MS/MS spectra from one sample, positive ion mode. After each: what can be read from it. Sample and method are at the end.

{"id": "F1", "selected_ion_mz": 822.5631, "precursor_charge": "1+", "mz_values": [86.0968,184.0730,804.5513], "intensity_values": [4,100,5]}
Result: Main product ions: 184.0730 C5H15NO4P+, 86.0968 C5H12N+. Likely the lipid PC 38:6;O (C46H80NO9P, [M+H]+). Eluted at 5.4 min. Collision energy 25.

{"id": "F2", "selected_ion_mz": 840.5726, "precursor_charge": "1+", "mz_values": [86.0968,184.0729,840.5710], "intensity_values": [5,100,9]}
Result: A weak lead: PS 40:4, C46H82NO10P, [M+H]+. This spectrum alone may not be enough to confirm it. Eluted at 5.3 min. Collision energy 25.

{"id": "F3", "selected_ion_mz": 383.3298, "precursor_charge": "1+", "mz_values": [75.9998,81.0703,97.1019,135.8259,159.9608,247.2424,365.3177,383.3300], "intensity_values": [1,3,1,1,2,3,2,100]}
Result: Assigned ions: 247.2424 C18H31+, 97.1019 C7H13+, 81.0703 C6H9+. Ion formula probably C27H43O+. Likely class: Steroids and steroid derivatives. Eluted at 5.4 min. Collision energy 25.
Ranked candidates: 3,5-cholestadien-7-one, CC(C)CCCC(C)C1CCC2C3C(=O)C=C4C=CCCC4(C)C3CCC12C as [M+H]+: 16% | CC(C)CCCC(C)C1CCC2C3=CC=C4CC(O)CCC4(C)C3=CCC21C as [M+H]+: 10% | 7-Oxocholesterol, CC(C)CCCC(C)C1CCC2C3C(=O)C=C4CC(O)CCC4(C)C3CCC12C as [M+H-H2O]+: 8% | none of these: 66%

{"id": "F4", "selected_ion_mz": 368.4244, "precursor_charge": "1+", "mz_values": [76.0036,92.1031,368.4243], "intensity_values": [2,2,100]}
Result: Ion formula probably C25H54N+. A better scan would help confirm this. Eluted at 5.3 min. Collision energy 25.

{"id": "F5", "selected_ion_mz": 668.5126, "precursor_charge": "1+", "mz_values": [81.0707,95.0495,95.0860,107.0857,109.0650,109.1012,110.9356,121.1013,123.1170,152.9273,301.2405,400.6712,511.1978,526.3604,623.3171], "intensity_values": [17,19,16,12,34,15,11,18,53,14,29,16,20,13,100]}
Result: Small ions: 123.1170 C9H15+, 121.1013 C9H13+, 109.0650 C7H9O+, 95.0495 C6H7O+, 81.0707 C6H9+. Formula: undetermined. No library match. Eluted at 5.3 min. Collision energy 25.

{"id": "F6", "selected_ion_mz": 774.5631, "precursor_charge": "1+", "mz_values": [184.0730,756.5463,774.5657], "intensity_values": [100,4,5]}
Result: Likely formula C42H80NO9P ([M+H]+, ion C42H81NO9P+). Likely class: Glycerophospholipids. Eluted at 5.4 min. Collision energy 25.

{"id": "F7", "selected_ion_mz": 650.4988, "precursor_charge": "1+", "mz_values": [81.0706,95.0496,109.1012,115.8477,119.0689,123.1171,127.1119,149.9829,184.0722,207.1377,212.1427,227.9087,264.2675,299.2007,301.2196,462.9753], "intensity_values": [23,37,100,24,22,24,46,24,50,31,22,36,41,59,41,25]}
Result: Small ions: 127.1119 C8H15O+, 123.1171 C9H15+, 109.1012 C8H13+, 95.0496 C6H7O+, 81.0706 C6H9+. Formula: undetermined. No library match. Eluted at 5.5 min. Collision energy 25.

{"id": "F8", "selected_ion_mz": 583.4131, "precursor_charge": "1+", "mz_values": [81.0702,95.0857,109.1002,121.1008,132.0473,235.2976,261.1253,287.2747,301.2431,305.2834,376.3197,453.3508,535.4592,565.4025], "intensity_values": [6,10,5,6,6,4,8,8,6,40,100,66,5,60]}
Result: Peaks explained: 565.4025 C32H57N2O4S+, 453.3508 C26H49N2O2S+, 305.2834 C21H37O+, 95.0857 C7H11+. Ion formula probably C32H59N2O5S+. Eluted at 5.3 min. Collision energy 25.

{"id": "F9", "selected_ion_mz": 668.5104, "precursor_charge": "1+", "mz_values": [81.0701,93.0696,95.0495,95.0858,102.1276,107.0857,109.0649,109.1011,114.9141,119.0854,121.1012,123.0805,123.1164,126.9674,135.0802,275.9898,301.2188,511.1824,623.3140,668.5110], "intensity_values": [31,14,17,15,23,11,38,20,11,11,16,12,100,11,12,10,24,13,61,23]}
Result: Small ions: 123.1164 C9H15+, 109.1011 C8H13+, 109.0649 C7H9O+, 102.1276 C6H16N+, 81.0701 C6H9+. Formula: undetermined. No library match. Eluted at 5.4 min. Collision energy 25.

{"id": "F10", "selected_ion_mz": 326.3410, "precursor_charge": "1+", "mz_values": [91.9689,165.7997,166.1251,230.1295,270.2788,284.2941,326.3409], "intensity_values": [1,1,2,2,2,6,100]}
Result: Precursor loses C4H8 to 270.2788. Peaks explained: 284.2941 C18H38NO+, 270.2788 C17H36NO+. Ion formula probably C21H44NO+. Eluted at 5.5 min. Collision energy 25.
Ranked candidates for C21H43NO [M+H]+: N-propan-2-yloctadecanamide, CCCCCCCCCCCCCCCCCC(=O)NC(C)C: 14% | 16-methyl-N-propan-2-ylheptadecanamide, CC(C)CCCCCCCCCCCCCCC(=O)NC(C)C: 4% | none of these: 82%

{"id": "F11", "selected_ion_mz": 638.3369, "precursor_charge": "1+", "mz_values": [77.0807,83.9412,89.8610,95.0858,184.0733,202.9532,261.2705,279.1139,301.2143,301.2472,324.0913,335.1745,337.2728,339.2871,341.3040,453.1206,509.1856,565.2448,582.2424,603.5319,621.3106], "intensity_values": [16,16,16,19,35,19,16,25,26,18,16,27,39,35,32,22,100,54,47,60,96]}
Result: Ion formula probably C33H54NO7P2+. This ion alone may not settle the call. Eluted at 5.4 min. Collision energy 25.

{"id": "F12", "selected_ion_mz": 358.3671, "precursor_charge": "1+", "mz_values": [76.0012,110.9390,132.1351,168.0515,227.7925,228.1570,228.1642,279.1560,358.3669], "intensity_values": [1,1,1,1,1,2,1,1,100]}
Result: Ion formula probably C22H48NO2+. A better scan would help confirm this. Eluted at 5.4 min. Collision energy 25.

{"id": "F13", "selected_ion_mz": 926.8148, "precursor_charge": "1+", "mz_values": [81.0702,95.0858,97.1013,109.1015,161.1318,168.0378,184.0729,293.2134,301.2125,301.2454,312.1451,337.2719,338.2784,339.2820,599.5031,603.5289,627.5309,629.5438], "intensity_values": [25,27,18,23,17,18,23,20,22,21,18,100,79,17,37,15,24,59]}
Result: Composition C59H108NO6+; not identified further. A better scan would help confirm this. Eluted at 5.3 min. Collision energy 25.

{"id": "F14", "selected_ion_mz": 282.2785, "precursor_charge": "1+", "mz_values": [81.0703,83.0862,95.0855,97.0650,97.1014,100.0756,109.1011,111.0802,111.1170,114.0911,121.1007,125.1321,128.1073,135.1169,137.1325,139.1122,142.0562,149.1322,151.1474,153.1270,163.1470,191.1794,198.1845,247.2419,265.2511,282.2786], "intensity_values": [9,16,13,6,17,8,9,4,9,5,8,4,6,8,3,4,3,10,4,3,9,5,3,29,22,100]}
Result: Precursor loses H2O + NH3 to 247.2419. Fragment formulas: 247.2419 C18H31+, 97.1014 C7H13+, 95.0855 C7H11+, 83.0862 C6H11+. Likely formula C18H35NO ([M+H]+, ion C18H36NO+). Likely class: Fatty Acyls. Eluted at 5.4 min. Collision energy 25.

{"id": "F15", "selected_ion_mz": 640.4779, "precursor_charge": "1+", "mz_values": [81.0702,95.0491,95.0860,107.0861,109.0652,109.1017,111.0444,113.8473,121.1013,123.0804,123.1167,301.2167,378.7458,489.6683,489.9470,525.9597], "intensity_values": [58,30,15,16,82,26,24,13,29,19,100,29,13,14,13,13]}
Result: Fragments: 123.1167 C9H15+, 109.0652 C7H9O+, 81.0702 C6H9+. Likely formula C36H62O8 ([M+NH4]+, ion C36H66NO8+). Eluted at 5.4 min. Collision energy 25.

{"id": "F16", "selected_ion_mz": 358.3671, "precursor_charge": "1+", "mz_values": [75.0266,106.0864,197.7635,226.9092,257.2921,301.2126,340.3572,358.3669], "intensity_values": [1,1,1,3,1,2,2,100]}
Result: Precursor loses H2O to 340.3572. Assigned ions: 340.3572 C22H46NO+, 106.0864 C4H12NO2+. Ion formula probably C22H48NO2+. Eluted at 5.3 min. Collision energy 25.

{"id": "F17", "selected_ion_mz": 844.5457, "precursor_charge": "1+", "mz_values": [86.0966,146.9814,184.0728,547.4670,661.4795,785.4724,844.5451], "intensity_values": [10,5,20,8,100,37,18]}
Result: Fragments: 785.4724 C43H71NaO9P+, 146.9814 C2H5NaO4P+, 86.0966 C5H12N+. Likely the lipid PC 38:6;O (C46H80NO9P, [M+Na]+). Eluted at 5.4 min. Collision energy 25.

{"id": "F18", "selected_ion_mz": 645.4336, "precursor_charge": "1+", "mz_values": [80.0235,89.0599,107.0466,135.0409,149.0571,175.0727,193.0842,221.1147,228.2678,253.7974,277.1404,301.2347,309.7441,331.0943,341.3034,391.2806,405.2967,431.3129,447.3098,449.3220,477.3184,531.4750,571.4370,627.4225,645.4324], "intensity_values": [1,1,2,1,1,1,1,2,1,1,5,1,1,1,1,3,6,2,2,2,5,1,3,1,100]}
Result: Precursor loses C2H2O3 to 571.4370. Likely formula C36H62O8 ([M+Na]+, ion C36H62NaO8+). This ion alone may not settle the call. Eluted at 5.4 min. Collision energy 25.

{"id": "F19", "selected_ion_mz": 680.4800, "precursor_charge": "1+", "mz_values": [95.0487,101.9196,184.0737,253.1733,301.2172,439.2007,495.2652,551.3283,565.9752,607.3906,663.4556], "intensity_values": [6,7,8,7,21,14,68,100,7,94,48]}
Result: Precursor loses NH3 to 663.4556. Likely Tris(2,4-di-tert-butylphenyl)phosphate, CC(C)(C)c1ccc(OP(=O)(Oc2ccc(C(C)(C)C)cc2C(C)(C)C)Oc2ccc(C(C)(C)C)cc2C(C)(C)C)c(C(C)(C)C)c1 or a close isomer (C42H63O4P, [M+NH4]+). Likely class: Organic phosphoric acids and derivatives. Eluted at 5.4 min. Collision energy 25.
Ranked candidates for C42H63O4P [M+NH4]+: Tris(2,4-di-tert-butylphenyl)phosphate, CC(C)(C)c1ccc(OP(=O)(Oc2ccc(C(C)(C)C)cc2C(C)(C)C)Oc2ccc(C(C)(C)C)cc2C(C)(C)C)c(C(C)(C)C)c1: 35% | tris(3,5-ditert-butylphenyl) phosphate, CC(C)(C)c1cc(OP(=O)(Oc2cc(C(C)(C)C)cc(C(C)(C)C)c2)Oc2cc(C(C)(C)C)cc(C(C)(C)C)c2)cc(C(C)(C)C)c1: 4% | none of these: 61%

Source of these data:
Organism: Mus musculus
Acquired on: Thermo Q Exactive Plus Orbitrap
Run details: treatment: 24 h fasting then N-acetylcysteine; method: positive mode, reversed phase C18; material: liver; genotype: wild type; time: 3 h NAC; chromatography: Reversed phase; ACQUITY UPLC CSH C18 (100 x 2.1mm,1.7um)
Project: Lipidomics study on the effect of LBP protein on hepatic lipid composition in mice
